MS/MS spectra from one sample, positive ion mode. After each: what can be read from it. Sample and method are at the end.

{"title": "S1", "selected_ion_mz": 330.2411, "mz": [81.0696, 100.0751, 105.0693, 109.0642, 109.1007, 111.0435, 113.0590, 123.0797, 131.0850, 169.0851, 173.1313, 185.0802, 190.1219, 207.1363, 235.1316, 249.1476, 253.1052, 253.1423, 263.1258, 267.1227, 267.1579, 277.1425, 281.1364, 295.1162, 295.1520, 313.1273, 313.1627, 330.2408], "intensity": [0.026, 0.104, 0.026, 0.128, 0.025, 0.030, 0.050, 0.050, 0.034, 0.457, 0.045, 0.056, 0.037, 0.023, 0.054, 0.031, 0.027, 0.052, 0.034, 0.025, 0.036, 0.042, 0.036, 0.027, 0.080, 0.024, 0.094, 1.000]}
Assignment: By mass alone: 173.1313 C13H17+, 131.0850 C10H11+, 123.0797 C8H11O+, 113.0590 C6H9O2+, 111.0435 C6H7O2+, 109.1007 C8H13+, 109.0642 C7H9O+, 105.0693 C8H9+, 100.0751 C5H10NO+, 81.0696 C6H9+. RT = 6.0 min

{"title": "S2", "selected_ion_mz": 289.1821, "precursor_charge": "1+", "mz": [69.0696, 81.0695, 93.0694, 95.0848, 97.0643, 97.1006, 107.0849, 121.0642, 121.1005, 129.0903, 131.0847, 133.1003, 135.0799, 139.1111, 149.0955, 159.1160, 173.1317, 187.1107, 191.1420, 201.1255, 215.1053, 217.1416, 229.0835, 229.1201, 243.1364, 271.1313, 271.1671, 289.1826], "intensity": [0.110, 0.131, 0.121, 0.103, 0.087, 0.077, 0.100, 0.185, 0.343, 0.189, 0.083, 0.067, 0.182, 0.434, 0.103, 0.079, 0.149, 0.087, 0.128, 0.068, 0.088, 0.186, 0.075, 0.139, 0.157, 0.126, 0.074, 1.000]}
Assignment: Ion formula probably C14H26NO5+. The selected precursor is its M+1 isotope peak. Estimated probability 0.59. RT = 6.0 min

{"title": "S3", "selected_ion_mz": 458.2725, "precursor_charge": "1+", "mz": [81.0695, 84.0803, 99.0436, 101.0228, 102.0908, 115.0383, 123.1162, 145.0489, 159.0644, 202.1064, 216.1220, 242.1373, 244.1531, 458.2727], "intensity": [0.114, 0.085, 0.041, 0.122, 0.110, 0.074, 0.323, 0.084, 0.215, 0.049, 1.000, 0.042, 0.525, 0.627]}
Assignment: [M+H]+ of C23H39NO8; best candidate, uncertain: CCCOC(=O)CCC(=O)OC1CC(C)(C)N(CCOC(=O)CCC(=O)OC)C(C)(C)C1. Class: Carboxylic acids and derivatives. Estimated probability 0.64. RT = 6.0 min.
Structure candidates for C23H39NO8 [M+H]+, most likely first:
- 0.64 CCCOC(=O)CCC(=O)OC1CC(C)(C)N(CCOC(=O)CCC(=O)OC)C(C)(C)C1
- 0.36 none of these
Peak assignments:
- 458.2727 precursor
- 244.1531 C12H22NO4+
- 242.1373 C12H20NO4+
- 216.1220 C10H18NO4+
- 202.1064 C9H16NO4+
- 159.0644 C7H11O4+
- 145.0489 C6H9O4+
- 123.1162 C9H15+
- 115.0383 C5H7O3+
- 102.0908 C5H12NO+
- 101.0228 C4H5O3+
- 99.0436 C5H7O2+
- 84.0803 C5H10N+
- 81.0695 C6H9+

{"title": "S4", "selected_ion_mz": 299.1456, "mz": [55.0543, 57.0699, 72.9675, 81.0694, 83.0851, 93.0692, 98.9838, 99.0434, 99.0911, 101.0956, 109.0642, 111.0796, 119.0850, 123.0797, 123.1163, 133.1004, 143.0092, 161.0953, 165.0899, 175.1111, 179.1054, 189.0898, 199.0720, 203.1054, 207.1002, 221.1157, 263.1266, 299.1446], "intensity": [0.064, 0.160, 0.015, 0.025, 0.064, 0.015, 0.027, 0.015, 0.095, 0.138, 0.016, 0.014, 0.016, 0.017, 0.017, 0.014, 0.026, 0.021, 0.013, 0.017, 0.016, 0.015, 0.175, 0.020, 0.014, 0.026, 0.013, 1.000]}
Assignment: Ion C13H24NaO6+, likely [M+Na]+ of C13H24O6; structure open. Another ion of the same compound would help confirm this. Estimated probability 0.85. RT = 6.0 min.
Peak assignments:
- 299.1446 precursor
- 221.1157 C13H17O3+
- 207.1002 C12H15O3+
- 203.1054 C13H15O2+
- 189.0898 C12H13O2+
- 179.1054 C11H15O2+
- 175.1111 C12H15O+
- 165.0899 C10H13O2+
- 161.0953 C11H13O+
- 133.1004 C10H13+
- 123.1163 C9H15+
- 123.0797 C8H11O+
- 119.0850 C9H11+
- 111.0796 C7H11O+
- 109.0642 C7H9O+
- 101.0956 C6H13O+
- 99.0434 C5H7O2+
- 93.0692 C7H9+
- 83.0851 C6H11+
- 81.0694 C6H9+
- 57.0699 C4H9+
- 55.0543 C4H7+

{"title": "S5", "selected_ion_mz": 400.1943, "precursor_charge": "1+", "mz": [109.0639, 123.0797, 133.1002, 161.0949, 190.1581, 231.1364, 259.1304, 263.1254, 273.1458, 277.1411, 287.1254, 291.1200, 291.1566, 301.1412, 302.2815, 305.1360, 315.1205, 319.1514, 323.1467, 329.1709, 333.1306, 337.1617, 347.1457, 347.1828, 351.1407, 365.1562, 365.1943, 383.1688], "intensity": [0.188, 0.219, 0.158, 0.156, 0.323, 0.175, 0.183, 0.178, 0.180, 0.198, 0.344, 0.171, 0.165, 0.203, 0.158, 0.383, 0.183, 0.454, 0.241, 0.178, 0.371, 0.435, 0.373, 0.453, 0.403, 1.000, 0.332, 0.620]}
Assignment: Ion formula C19H30NO8+; adduct and structure open. Estimated probability 1.00. RT = 6.1 min.
Peak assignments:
- 383.1688 C19H27O8+
- 333.1306 C18H21O6+
- 323.1467 C17H23O6+
- 319.1514 C18H23O5+
- 315.1205 C18H19O5+
- 305.1360 C17H21O5+
- 301.1412 C18H21O4+
- 291.1566 C17H23O4+
- 287.1254 C17H19O4+
- 277.1411 C16H21O4+
- 231.1364 C15H19O2+
- 190.1581 C13H20N+
- 161.0949 C11H13O+
- 133.1002 C10H13+
- 123.0797 C8H11O+
- 109.0639 C7H9O+

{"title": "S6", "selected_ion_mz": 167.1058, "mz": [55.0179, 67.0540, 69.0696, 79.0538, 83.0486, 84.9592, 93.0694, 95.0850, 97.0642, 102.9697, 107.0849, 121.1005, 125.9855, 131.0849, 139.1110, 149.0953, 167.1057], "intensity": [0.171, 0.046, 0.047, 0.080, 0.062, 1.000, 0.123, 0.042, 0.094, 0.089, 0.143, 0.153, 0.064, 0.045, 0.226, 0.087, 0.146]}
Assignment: Ion formula C10H15O2+; adduct and structure open. Much of the strong signal is not assigned to this ion. RT = 6.1 min

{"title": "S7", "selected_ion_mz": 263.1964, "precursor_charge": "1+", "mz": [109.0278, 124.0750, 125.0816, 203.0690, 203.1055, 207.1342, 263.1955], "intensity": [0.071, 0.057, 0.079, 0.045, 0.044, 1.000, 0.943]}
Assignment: Tentative formulas, best first: C13H23N6+ (35% of fragment height). Losses from the precursor: C4H8 to 207.1342. By mass alone: 125.0816 C5H9N4+. RT = 6.1 min

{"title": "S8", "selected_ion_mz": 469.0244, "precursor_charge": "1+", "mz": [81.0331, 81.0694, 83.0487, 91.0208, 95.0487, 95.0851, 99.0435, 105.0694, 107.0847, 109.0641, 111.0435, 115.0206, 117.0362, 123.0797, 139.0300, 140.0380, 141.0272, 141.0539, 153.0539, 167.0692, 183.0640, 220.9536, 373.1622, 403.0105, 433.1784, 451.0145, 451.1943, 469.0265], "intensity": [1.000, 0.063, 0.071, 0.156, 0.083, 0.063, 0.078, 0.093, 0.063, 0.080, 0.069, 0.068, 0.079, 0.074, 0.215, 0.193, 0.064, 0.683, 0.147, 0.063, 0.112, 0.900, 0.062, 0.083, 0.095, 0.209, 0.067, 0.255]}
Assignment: Losses from the precursor: H2O to 451.0145. By mass alone: 153.0539 C8H9O3+, 141.0539 C7H9O3+, 123.0797 C8H11O+, 111.0435 C6H7O2+, 109.0641 C7H9O+, 107.0847 C8H11+, 105.0694 C8H9+, 99.0435 C5H7O2+, 95.0851 C7H11+, 95.0487 C6H7O+, 83.0487 C5H7O+, 81.0694 C6H9+, 81.0331 C5H5O+. RT = 6.2 min

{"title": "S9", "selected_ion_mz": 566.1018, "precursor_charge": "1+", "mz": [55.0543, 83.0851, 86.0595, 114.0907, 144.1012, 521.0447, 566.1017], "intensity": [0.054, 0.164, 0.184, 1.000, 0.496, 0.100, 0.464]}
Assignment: Losses from the precursor: C2H7N to 521.0447. By mass alone: 144.1012 C7H14NO2+, 114.0907 C6H12NO+, 86.0595 C4H8NO+, 83.0851 C6H11+, 55.0543 C4H7+. RT = 6.2 min

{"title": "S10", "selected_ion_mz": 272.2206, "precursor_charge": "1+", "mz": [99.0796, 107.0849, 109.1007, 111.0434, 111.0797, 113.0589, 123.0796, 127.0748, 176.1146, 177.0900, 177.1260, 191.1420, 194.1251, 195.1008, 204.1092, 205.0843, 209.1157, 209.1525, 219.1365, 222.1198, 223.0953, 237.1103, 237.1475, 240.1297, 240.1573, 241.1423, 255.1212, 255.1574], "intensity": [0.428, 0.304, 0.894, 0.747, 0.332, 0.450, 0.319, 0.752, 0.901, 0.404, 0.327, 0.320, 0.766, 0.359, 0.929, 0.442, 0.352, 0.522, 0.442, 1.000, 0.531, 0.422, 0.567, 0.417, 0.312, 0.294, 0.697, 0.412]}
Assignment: Ion C15H30NO3+, likely [M+NH4]+ of C15H26O3; structure open. RT = 6.2 min

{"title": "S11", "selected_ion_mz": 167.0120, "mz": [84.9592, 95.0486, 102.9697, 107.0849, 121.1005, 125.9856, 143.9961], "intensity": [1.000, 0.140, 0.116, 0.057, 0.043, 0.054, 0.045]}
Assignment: Reads as inorganic or metal-containing ion. Estimated probability 0.80. RT = 6.2 min

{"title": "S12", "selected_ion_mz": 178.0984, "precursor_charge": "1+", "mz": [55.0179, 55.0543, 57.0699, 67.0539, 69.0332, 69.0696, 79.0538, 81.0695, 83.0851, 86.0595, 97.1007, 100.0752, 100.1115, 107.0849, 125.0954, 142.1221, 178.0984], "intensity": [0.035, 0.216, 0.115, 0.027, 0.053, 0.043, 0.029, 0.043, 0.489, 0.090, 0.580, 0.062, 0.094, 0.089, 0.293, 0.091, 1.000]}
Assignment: [M+H]+ of C8H16ClNO; a weak lead is 8-chlorooctanamide, NC(=O)CCCCCCCCl or something close to it. Class: Fatty Acyls. Estimated probability 0.52. RT = 6.2 min.
Structure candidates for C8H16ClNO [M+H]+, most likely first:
- 0.37 8-chlorooctanamide, NC(=O)CCCCCCCCl
- 0.63 none of these
Peak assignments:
- 178.0984 precursor
- 142.1221 C8H16NO+
- 100.1115 C6H14N+
- 100.0752 C5H10NO+
- 97.1007 C7H13+
- 86.0595 C4H8NO+
- 83.0851 C6H11+
- 81.0695 C6H9+
- 79.0538 C6H7+
- 69.0696 C5H9+
- 69.0332 C4H5O+
- 67.0539 C5H7+
- 57.0699 C4H9+
- 55.0543 C4H7+
- 55.0179 C3H3O+

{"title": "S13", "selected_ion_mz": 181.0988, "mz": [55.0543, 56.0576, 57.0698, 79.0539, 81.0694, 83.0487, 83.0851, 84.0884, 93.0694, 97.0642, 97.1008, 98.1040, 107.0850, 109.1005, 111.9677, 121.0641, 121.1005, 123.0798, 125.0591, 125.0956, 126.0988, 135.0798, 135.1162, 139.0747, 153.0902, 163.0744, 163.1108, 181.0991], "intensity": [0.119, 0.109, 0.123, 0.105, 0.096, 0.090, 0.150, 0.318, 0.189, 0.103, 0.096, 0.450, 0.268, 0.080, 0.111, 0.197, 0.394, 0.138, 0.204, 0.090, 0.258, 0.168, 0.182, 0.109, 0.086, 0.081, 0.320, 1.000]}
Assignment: By mass alone: 107.0850 C8H11+, 93.0694 C7H9+, 81.0694 C6H9+, 79.0539 C6H7+, 57.0698 C4H9+, 55.0543 C4H7+. RT = 6.3 min

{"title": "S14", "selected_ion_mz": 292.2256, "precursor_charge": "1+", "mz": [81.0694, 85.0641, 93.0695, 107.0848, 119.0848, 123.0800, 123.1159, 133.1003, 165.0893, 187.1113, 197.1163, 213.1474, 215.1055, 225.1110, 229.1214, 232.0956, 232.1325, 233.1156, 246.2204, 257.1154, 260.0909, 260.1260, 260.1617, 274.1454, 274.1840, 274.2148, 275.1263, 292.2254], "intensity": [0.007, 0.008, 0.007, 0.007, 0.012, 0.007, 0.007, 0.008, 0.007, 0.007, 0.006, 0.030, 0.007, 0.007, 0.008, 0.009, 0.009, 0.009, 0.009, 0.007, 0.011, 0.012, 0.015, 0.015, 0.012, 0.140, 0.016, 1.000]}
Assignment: Ion C18H30NO2+, likely [M+H]+ of C18H29NO2; structure open. Estimated probability 0.78. RT = 6.3 min.
Peak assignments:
- 292.2254 precursor
- 274.2148 C18H28NO+
- 246.2204 C17H28N+
- 165.0893 C10H13O2+
- 133.1003 C10H13+
- 123.1159 C9H15+
- 123.0800 C8H11O+
- 119.0848 C9H11+
- 107.0848 C8H11+
- 93.0695 C7H9+
- 85.0641 C5H9O+
- 81.0694 C6H9+

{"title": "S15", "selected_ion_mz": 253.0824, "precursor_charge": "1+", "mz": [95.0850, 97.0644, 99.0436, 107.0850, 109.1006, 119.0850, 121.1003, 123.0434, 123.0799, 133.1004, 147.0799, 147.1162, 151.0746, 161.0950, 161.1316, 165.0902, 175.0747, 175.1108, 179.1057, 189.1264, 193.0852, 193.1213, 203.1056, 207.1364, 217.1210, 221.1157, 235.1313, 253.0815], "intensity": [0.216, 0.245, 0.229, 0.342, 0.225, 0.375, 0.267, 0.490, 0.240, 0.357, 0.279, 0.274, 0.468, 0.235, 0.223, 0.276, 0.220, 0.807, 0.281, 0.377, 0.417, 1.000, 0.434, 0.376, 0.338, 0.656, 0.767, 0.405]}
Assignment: Ion formula probably C11H18KO4+. Another ion of the same compound would help confirm this. Estimated probability 0.70. RT = 6.3 min.
Peak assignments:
- 253.0815 precursor
- 179.1057 C11H15O2+
- 165.0902 C10H13O2+
- 161.0950 C11H13O+
- 151.0746 C9H11O2+
- 147.0799 C10H11O+
- 133.1004 C10H13+
- 123.0799 C8H11O+
- 123.0434 C7H7O2+
- 121.1003 C9H13+
- 119.0850 C9H11+
- 109.1006 C8H13+
- 107.0850 C8H11+
- 99.0436 C5H7O2+
- 97.0644 C6H9O+
- 95.0850 C7H11+

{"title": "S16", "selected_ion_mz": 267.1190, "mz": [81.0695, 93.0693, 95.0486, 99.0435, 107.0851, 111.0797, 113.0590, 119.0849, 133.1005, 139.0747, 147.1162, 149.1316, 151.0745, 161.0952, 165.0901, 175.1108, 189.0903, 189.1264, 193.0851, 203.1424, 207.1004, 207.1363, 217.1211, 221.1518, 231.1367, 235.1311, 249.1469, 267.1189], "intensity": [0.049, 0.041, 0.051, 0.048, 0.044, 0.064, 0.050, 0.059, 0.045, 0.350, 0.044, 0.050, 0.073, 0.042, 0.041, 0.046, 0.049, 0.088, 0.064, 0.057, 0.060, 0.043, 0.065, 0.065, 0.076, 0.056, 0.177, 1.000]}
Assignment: Ion formula probably C12H20NaO5+. Estimated probability 0.61. RT = 6.3 min.
Peak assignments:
- 267.1189 precursor
- 207.1004 C12H15O3+
- 193.0851 C11H13O3+
- 189.0903 C12H13O2+
- 175.1108 C12H15O+
- 165.0901 C10H13O2+
- 161.0952 C11H13O+
- 151.0745 C9H11O2+
- 149.1316 C11H17+
- 147.1162 C11H15+
- 139.0747 C8H11O2+
- 133.1005 C10H13+
- 119.0849 C9H11+
- 113.0590 C6H9O2+
- 111.0797 C7H11O+
- 107.0851 C8H11+
- 99.0435 C5H7O2+
- 95.0486 C6H7O+
- 93.0693 C7H9+
- 81.0695 C6H9+

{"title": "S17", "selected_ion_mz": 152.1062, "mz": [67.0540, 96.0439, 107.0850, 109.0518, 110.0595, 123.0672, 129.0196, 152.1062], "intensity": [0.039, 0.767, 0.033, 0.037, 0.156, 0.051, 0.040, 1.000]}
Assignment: Ion C9H14NO+, likely [M+H]+ of C9H13NO; structure open. Estimated probability 0.85. RT = 6.4 min.
Peak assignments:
- 152.1062 precursor
- 110.0595 C6H8NO+
- 107.0850 C8H11+
- 96.0439 C5H6NO+
- 67.0540 C5H7+

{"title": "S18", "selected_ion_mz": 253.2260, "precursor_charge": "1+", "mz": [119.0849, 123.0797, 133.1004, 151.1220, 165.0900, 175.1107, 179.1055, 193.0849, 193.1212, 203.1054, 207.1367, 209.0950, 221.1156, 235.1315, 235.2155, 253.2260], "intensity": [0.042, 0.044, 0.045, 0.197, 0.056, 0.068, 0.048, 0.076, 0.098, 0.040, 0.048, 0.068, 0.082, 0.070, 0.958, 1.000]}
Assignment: Ion C15H29N2O+, likely [M+H]+ of C15H28N2O; structure open. This scan alone may not settle the call. Estimated probability 0.89. RT = 6.4 min.
Peak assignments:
- 253.2260 precursor
- 235.2155 C15H27N2+
- 151.1220 C9H15N2+
- 133.1004 C10H13+
- 123.0797 C8H11O+
- 119.0849 C9H11+

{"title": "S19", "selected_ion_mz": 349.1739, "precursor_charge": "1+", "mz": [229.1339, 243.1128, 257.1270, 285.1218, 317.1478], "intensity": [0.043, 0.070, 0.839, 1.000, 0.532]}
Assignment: Ion C18H25N2O5+, likely [M+H]+ of C18H24N2O5; structure open. Estimated probability 0.90. RT = 6.5 min.
Peak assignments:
- 317.1478 C17H21N2O4+
- 285.1218 C16H17N2O3+
- 257.1270 C15H17N2O2+

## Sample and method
Source given for the study: environmental samples
Extract: PPL solid-phase extraction
Method: laboratory 30
Material: algae extract 45% in marine DOM
Dataset: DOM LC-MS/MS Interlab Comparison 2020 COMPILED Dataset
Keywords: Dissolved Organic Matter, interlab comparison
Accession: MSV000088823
